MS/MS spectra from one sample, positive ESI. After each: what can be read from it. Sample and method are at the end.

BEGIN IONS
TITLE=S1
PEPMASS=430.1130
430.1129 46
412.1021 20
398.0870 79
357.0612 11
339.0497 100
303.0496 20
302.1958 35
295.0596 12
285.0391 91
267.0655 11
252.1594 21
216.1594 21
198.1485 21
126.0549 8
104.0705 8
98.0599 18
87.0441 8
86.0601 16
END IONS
Likely formula C21H19NO9 ([M+H]+, ion C21H20NO9+). Observed at 5.0 min.
Assigned peaks: m/z 430.1129 precursor; m/z 412.1021 C21H18NO8+; m/z 398.0870 C20H16NO8+; m/z 357.0612 C18H13O8+; m/z 339.0497 C18H11O7+; m/z 303.0496 C15H11O7+; m/z 295.0596 C17H11O5+; m/z 285.0391 C15H9O6+; m/z 267.0655 C16H11O4+; m/z 126.0549 C6H8NO2+; m/z 104.0705 C4H10NO2+; m/z 98.0599 C5H8NO+; m/z 87.0441 C4H7O2+; m/z 86.0601 C4H8NO+

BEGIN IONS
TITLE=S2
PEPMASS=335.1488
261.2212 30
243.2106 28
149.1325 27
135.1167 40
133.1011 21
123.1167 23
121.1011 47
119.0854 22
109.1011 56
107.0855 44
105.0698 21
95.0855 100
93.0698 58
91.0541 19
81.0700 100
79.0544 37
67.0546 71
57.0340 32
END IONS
Ion formula probably C18H23O6+. This spectrum alone may not be enough to confirm it. Observed at 6.0 min.
Assigned peaks: m/z 149.1325 C11H17+; m/z 123.1167 C9H15+; m/z 119.0854 C9H11+; m/z 109.1011 C8H13+; m/z 107.0855 C8H11+; m/z 105.0698 C8H9+; m/z 95.0855 C7H11+; m/z 93.0698 C7H9+; m/z 91.0541 C7H7+; m/z 81.0700 C6H9+; m/z 79.0544 C6H7+; m/z 67.0546 C5H7+; m/z 57.0340 C3H5O+

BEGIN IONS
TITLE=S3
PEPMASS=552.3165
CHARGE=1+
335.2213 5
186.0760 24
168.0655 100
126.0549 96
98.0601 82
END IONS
Ion formula probably C29H46NO9+. Observed at 5.4 min.
Assigned peaks: m/z 335.2213 C20H31O4+; m/z 186.0760 C8H12NO4+; m/z 168.0655 C8H10NO3+; m/z 126.0549 C6H8NO2+; m/z 98.0601 C5H8NO+

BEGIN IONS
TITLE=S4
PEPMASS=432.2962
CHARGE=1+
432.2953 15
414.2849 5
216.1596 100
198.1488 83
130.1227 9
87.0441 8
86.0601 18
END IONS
Ion formula probably C22H42NO7+. Observed at 3.7 min.
Assigned peaks: m/z 432.2953 precursor; m/z 414.2849 C22H40NO6+; m/z 216.1596 C11H22NO3+; m/z 198.1488 C11H20NO2+; m/z 130.1227 C7H16NO+; m/z 87.0441 C4H7O2+; m/z 86.0601 C4H8NO+

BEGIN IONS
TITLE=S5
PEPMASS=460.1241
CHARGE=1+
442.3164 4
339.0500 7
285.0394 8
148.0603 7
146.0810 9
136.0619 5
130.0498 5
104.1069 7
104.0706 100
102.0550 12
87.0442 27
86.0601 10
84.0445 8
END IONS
Ion formula probably C22H22NO10+. Observed at 3.9 min.
Assigned peaks: m/z 339.0500 C18H11O7+; m/z 285.0394 C15H9O6+; m/z 148.0603 C5H10NO4+; m/z 146.0810 C6H12NO3+; m/z 130.0498 C5H8NO3+; m/z 104.0706 C4H10NO2+; m/z 102.0550 C4H8NO2+; m/z 87.0442 C4H7O2+; m/z 86.0601 C4H8NO+; m/z 84.0445 C4H6NO+

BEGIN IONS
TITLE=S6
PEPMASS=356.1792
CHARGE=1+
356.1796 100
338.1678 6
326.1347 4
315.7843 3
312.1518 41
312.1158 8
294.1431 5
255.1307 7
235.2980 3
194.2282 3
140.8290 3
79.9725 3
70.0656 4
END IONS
Likely formula C14H27N3O6 ([M+Na]+, ion C14H27N3NaO6+). Observed at 0.6 min.

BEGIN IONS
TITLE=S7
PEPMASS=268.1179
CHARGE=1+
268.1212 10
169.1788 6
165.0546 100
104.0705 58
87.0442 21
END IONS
Likely formula C13H17NO5 ([M+H]+, ion C13H18NO5+). Class: Carboxylic acids and derivatives. Observed at 1.9 min.
Assigned peaks: m/z 165.0546 C9H9O3+; m/z 104.0705 C4H10NO2+; m/z 87.0442 C4H7O2+

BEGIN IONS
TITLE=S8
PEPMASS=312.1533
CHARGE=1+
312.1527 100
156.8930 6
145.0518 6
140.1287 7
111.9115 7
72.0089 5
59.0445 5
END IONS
Ion formula probably C12H23N3NaO5+. Another ion of the same compound would help confirm this. Observed at 2.0 min.

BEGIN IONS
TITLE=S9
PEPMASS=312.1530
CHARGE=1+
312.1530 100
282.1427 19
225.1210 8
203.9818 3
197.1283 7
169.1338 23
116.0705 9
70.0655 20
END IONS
Likely formula C12H23N3O5 ([M+Na]+, ion C12H23N3NaO5+). Another ion of the same compound would help confirm this. Observed at 0.8 min.
Assigned peaks: m/z 312.1530 precursor; m/z 282.1427 C11H21N3NaO4+; m/z 225.1210 C9H18N2NaO3+; m/z 197.1283 C10H17N2O2+; m/z 169.1338 C9H17N2O+; m/z 116.0705 C5H10NO2+; m/z 70.0655 C4H8N+

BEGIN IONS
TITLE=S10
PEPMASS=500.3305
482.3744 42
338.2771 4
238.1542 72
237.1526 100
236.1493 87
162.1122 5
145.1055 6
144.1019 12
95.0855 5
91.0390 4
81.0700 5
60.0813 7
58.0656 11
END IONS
Low-mass fragments fit 144.1019 C7H14NO2+, 81.0700 C6H9+. Observed at 6.4 min.

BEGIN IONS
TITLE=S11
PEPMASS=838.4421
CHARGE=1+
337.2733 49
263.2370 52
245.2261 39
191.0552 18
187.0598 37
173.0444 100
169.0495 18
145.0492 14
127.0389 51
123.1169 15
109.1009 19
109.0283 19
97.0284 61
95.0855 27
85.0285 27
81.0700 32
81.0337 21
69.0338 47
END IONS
Low-mass fragments fit 173.0444 C7H9O5+, 169.0495 C8H9O4+, 127.0389 C6H7O3+, 123.1169 C9H15+, 109.1009 C8H13+, 109.0283 C6H5O2+, 97.0284 C5H5O2+, 95.0855 C7H11+, 85.0285 C4H5O2+, 81.0700 C6H9+, 81.0337 C5H5O+, 69.0338 C4H5O+. Observed at 5.8 min.

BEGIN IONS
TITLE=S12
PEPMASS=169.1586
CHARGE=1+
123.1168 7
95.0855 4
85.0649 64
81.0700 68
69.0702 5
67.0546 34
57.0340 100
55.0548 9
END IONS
Likely formula C11H20O ([M+H]+, ion C11H21O+). Observed at 5.3 min.
Assigned peaks: m/z 123.1168 C9H15+; m/z 95.0855 C7H11+; m/z 85.0649 C5H9O+; m/z 81.0700 C6H9+; m/z 69.0702 C5H9+; m/z 67.0546 C5H7+; m/z 57.0340 C3H5O+; m/z 55.0548 C4H7+

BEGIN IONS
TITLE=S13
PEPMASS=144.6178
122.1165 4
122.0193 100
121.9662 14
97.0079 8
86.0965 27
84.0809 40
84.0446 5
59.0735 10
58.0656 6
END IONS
No annotation. Observed at 0.8 min.

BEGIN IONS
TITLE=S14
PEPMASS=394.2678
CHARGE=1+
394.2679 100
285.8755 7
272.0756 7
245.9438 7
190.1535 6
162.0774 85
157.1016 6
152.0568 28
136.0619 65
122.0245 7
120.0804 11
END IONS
Low-mass fragments fit 162.0774 C7H8N5+, 157.1016 C12H13+, 136.0619 C5H6N5+, 120.0804 C8H10N+. Possible markers: 136.0619 (protonated adenine). Observed at 3.8 min.

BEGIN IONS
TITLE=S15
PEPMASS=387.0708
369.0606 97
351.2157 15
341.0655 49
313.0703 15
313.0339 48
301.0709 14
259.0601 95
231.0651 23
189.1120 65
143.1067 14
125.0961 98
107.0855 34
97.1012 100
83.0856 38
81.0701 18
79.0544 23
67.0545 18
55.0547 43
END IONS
The ion is C19H15O9+. Observed at 4.4 min.
Assigned peaks: m/z 369.0606 C19H13O8+; m/z 341.0655 C18H13O7+; m/z 313.0703 C17H13O6+; m/z 313.0339 C16H9O7+; m/z 301.0709 C16H13O6+; m/z 259.0601 C14H11O5+; m/z 231.0651 C13H11O4+; m/z 79.0544 C6H7+; m/z 67.0545 C5H7+; m/z 55.0547 C4H7+

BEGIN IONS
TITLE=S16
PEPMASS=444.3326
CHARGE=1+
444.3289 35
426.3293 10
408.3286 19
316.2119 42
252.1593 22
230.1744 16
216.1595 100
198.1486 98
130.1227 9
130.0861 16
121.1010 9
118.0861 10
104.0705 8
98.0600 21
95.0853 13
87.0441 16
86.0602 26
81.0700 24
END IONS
Ranked ion formulas (unconfirmed): C24H46NO6+ (score 0.53, explains 83%). Under C24H46NO6+: fragments: 316.2119 C16H30NO5+, 230.1744 C12H24NO3+, 216.1595 C11H22NO3+, 198.1486 C11H20NO2+, 95.0853 C7H11+, 87.0441 C4H7O2+, 81.0700 C6H9+. Observed at 5.2 min.

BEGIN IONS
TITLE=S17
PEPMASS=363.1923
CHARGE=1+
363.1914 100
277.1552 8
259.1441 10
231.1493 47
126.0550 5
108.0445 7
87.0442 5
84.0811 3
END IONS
Ranked ion formulas (unconfirmed): C19H27N2O5+ (score 0.09, explains 70%). Losses from the precursor: C5H8O4 to 231.1493. Low-mass fragments fit 126.0550 C6H8NO2+, 108.0445 C6H6NO+, 87.0442 C4H7O2+, 84.0811 C5H10N+. Observed at 3.1 min.

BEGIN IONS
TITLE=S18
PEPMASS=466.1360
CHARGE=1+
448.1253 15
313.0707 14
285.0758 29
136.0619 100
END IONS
Ranked ion formulas (unconfirmed): C22H20N5O7+ (score 0.79, explains 100%). Under C22H20N5O7+: fragment formulas: 448.1253 C22H18N5O6+, 313.0707 C17H13O6+, 285.0758 C16H13O5+, 136.0619 C5H6N5+. Losses from the precursor: H2O to 448.1253. Observed at 3.7 min.

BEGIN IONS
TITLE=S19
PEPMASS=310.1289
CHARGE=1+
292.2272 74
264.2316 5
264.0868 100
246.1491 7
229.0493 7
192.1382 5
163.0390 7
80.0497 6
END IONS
Ion formula probably C15H20NO6+. Observed at 3.9 min.
Assigned peaks: m/z 264.0868 C13H14NO5+; m/z 229.0493 C13H9O4+; m/z 192.1382 C12H18NO+; m/z 163.0390 C9H7O3+; m/z 80.0497 C5H6N+

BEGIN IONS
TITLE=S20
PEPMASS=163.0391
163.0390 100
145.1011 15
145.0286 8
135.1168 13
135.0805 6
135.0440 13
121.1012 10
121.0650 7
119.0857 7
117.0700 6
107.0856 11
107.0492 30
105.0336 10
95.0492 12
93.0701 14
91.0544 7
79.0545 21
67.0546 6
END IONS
The ion is C9H7O3+. Observed at 3.6 min.

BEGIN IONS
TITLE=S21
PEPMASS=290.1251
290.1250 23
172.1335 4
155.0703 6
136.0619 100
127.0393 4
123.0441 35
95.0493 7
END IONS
Ion formula probably C13H16N5O3+. Observed at 2.4 min.
Assigned peaks: m/z 290.1250 precursor; m/z 155.0703 C8H11O3+; m/z 136.0619 C5H6N5+; m/z 127.0393 C6H7O3+; m/z 123.0441 C7H7O2+; m/z 95.0493 C6H7O+

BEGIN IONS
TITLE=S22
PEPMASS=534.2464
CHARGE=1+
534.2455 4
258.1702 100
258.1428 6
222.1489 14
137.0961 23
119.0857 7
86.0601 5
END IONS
Low-mass fragments fit 137.0961 C9H13O+, 119.0857 C9H11+. Observed at 3.9 min.

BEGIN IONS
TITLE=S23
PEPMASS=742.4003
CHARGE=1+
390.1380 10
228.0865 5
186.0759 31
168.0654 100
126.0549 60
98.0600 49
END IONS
Ion formula probably C37H60NO14+. Observed at 5.5 min.
Assigned peaks: m/z 228.0865 C10H14NO5+; m/z 186.0759 C8H12NO4+; m/z 168.0654 C8H10NO3+; m/z 126.0549 C6H8NO2+; m/z 98.0600 C5H8NO+

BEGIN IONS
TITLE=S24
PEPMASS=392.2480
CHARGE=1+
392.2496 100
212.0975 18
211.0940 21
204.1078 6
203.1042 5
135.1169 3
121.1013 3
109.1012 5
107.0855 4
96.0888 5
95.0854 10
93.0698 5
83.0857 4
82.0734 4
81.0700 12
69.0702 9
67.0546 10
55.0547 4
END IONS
Low-mass fragments fit 109.1012 C8H13+, 107.0855 C8H11+, 95.0854 C7H11+, 93.0698 C7H9+, 83.0857 C6H11+, 81.0700 C6H9+, 69.0702 C5H9+, 67.0546 C5H7+. Observed at 6.3 min.

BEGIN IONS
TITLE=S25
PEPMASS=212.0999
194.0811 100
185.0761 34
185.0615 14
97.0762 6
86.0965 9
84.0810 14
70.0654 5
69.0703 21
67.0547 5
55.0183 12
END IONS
Low-mass fragments fit 97.0762 C5H9N2+, 86.0965 C5H12N+, 84.0810 C5H10N+. Observed at 3.5 min.

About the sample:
Source given for the study: environmental samples
Mass spectrometer: Q Exactive
Method: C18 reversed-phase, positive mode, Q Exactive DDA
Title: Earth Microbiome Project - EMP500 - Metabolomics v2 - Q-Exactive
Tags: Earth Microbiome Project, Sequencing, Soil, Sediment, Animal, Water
